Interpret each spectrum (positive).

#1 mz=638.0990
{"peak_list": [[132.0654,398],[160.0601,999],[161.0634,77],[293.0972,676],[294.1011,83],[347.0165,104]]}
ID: Formula: undetermined. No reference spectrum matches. Eluted at 19 s.

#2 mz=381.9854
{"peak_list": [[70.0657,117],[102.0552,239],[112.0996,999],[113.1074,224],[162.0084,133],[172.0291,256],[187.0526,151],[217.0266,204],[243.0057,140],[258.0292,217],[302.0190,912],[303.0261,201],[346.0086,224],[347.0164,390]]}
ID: Probably not a sample metabolite as such: iron adduct ion, FeC10H15N2O8Cl+. (p = 0.69). Eluted at 19 s.

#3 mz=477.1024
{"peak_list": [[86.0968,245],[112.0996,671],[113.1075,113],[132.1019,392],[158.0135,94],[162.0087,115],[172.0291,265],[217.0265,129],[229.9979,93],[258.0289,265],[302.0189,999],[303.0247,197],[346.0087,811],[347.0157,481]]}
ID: Formula: undetermined. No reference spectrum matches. Eluted at 23 s.

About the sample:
Sample origin: Homo sapiens
Acquired on: Q Exactive
Material: blood plasma
Project: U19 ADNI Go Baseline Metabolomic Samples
